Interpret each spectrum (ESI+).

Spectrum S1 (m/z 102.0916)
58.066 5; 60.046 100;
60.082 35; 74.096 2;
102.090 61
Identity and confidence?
Tentative composition C5H12NO+. Observed at 7 s.

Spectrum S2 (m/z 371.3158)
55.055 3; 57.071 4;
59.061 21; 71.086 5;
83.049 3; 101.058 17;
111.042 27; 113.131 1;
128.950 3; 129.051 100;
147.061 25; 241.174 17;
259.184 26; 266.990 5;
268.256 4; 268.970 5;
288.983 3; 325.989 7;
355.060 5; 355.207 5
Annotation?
Tentative composition C22H43O4+. A better scan would help confirm this. Observed at 9 s.

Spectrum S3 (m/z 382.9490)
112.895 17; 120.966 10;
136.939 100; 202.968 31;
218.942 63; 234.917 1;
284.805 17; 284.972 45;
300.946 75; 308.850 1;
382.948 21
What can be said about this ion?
Likely inorganic or metal-containing ion. Observed at 25 s.

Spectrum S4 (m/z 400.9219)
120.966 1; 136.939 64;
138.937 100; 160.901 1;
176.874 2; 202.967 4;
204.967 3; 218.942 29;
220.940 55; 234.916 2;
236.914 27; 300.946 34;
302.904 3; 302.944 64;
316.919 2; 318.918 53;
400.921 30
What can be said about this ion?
Likely inorganic or metal-containing ion. Observed at 25 s.

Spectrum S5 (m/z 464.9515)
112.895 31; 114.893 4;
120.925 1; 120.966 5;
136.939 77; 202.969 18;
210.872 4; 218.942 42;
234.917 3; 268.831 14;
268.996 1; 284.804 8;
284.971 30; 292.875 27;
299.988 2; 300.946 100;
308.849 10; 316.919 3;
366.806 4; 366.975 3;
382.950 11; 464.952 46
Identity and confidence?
Likely inorganic or metal-containing ion. Observed at 26 s.

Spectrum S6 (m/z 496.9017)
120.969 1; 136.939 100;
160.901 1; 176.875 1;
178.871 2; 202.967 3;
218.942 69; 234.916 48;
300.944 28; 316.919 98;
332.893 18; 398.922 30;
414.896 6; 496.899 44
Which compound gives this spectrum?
Likely inorganic or metal-containing ion. Observed at 28 s.

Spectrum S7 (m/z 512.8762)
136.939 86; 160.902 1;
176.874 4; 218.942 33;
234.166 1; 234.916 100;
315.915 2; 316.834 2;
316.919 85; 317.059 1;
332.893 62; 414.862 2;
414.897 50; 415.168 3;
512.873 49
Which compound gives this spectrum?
Likely inorganic or metal-containing ion. Observed at 28 s.

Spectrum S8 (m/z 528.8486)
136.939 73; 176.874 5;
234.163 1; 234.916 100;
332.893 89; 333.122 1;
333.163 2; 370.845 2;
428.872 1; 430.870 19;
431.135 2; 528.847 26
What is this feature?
Likely inorganic or metal-containing ion. Observed at 28 s.

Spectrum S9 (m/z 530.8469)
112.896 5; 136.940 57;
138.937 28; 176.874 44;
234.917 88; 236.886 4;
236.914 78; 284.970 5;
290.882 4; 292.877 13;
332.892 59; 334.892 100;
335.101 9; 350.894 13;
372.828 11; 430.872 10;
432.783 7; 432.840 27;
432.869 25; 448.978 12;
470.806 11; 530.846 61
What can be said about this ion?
Likely inorganic or metal-containing ion. Observed at 29 s.

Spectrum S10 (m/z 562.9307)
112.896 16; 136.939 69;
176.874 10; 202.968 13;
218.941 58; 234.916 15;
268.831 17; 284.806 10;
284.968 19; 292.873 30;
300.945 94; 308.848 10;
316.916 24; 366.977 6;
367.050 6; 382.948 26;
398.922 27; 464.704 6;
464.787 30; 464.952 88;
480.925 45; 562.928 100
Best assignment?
Likely inorganic or metal-containing ion. Observed at 29 s.

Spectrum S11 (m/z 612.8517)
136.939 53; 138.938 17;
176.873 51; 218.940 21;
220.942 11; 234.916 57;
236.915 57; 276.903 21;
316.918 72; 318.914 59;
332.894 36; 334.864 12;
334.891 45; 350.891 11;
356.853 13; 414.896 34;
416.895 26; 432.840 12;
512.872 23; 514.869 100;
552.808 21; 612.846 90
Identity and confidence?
Likely inorganic or metal-containing ion. Observed at 29 s.

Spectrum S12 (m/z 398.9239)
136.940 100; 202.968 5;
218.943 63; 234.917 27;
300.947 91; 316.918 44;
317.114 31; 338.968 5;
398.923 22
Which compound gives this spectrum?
Likely inorganic or metal-containing ion. Observed at 31 s.

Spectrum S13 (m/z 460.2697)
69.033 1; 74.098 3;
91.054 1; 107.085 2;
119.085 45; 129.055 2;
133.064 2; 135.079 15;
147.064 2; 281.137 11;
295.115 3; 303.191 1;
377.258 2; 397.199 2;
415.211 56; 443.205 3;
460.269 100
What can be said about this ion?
Tentative composition C26H38NO6+. Observed at 38 s.
Annotated peaks: 460.269 = C26H38NO6+ precursor; 415.211 = C24H31O6+ loss of C2H7N; 295.115 = C15H19O6+ loss of C11H19N; 281.137 = C15H21O5+ loss of C11H17NO; 135.079 = C9H11O+; 119.085 = C9H11+

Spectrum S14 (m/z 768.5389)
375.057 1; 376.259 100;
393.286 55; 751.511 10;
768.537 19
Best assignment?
Tentatively CC(C)(C)C(=O)Nc1cc(NC(=O)C(C)(C)C)cc(NC(=O)C(C)(C)C)c1 (C21H33N3O3, [2M+NH4]+). Another ion of the same compound would help confirm this. Observed at 39 s.
Annotated peaks: 768.537 = C42H70N7O6+ precursor; 751.511 = C42H67N6O6+ loss of NH3

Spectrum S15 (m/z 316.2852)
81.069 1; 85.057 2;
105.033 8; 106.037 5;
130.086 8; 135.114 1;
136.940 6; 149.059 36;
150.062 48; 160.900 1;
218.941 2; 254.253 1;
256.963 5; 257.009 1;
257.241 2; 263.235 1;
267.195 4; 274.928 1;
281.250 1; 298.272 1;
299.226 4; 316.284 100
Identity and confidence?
Tentative composition C18H38NO3+. Observed at 40 s.

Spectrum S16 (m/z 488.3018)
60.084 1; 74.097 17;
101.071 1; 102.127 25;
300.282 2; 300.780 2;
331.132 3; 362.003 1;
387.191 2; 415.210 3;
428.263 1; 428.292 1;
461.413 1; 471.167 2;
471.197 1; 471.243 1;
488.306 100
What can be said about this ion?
By mass alone: 102.127 C6H16N+, 74.097 C4H12N+. Observed at 45 s.

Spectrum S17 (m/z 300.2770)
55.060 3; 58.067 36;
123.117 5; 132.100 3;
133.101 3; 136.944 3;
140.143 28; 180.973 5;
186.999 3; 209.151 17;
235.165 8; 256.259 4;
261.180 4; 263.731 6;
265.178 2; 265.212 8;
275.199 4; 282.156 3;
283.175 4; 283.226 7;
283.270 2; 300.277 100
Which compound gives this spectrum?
Unknown. Observed at 48 s.

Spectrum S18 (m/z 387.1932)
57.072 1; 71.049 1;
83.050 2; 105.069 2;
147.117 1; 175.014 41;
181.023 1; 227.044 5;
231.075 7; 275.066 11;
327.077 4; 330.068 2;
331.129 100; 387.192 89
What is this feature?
Tentative composition C21H27N2O5+. A better scan would help confirm this. Observed at 48 s.
Annotated peaks: 387.192 = C21H27N2O5+ precursor; 331.129 = C17H19N2O5+ loss of C4H8; 275.066 = C13H11N2O5+ loss of C8H16; 231.075 = C12H11N2O3+ loss of C9H16O2; 227.044 = C12H7N2O3+ loss of C9H20O2

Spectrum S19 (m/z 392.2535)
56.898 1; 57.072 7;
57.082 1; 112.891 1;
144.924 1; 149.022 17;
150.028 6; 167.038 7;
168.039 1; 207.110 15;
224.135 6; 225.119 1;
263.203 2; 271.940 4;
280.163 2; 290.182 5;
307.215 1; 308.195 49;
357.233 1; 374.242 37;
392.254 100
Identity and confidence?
Ion C21H34N3O4+, likely [M+H]+ of C21H33N3O4; structure open. Likely class: Benzene and substituted derivatives. A better scan would help confirm this. Observed at 48 s.
Annotated peaks: 392.254 = C21H34N3O4+ precursor; 374.242 = C21H32N3O3+ loss of H2O; 308.195 = C16H26N3O3+ loss of C5H8O; 150.028 = C6H4N3O2+
Possible structures for C21H33N3O4 [M+H]+ (probability): CC(C)(C)C(=O)Nc1cc(NC(=O)C(C)(C)C)c(O)c(NC(=O)C(C)(C)C)c1 (in silico): 0.04; CC(C)CC(=O)Nc1cc(NC(=O)CC(C)C)c(O)c(NC(=O)CC(C)C)c1 (in silico): 0.03; CCCCC(=O)Nc1cc(NC(=O)CCCC)c(O)c(NC(=O)CCCC)c1 (in silico): 0.03; none of these: 0.90

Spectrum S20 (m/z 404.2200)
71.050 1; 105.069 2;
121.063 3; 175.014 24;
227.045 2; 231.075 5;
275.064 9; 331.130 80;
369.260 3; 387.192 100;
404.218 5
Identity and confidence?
Likely metal adduct ion. Observed at 48 s.

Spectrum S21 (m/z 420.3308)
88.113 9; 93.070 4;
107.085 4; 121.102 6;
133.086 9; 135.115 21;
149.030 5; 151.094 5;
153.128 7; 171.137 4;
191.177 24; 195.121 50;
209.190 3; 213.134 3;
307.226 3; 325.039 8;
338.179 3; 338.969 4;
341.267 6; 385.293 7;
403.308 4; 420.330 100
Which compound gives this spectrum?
Ion C22H46NO6+, likely [M+NH4]+ of C22H42O6; structure open. Observed at 52 s.
Annotated peaks: 420.330 = C22H46NO6+ precursor; 385.293 = C22H41O5+ loss of H2O + NH3; 341.267 = C20H37O4+ loss of C2H9NO2; 307.226 = C19H31O3+ loss of C3H15NO3; 209.190 = C14H25O+; 195.121 = C8H19O5+; 171.137 = C10H19O2+; 135.115 = C10H15+; 121.102 = C9H13+; 107.085 = C8H11+; 93.070 = C7H9+

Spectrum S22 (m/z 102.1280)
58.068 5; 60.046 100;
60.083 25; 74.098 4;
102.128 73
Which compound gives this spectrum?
Tentative composition C6H16N+. Much of the strong signal is not assigned to this ion. Observed at 53 s.

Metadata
Source: Homo sapiens
Dose: 200 uM
Method: QTOF positive mode
Time: 24 h
Medium: delipidated serum DMEM
Genotype: non-target control
Strain: Huh7 Lok cell line
Treatment: oleic acid
Material: cells
Study: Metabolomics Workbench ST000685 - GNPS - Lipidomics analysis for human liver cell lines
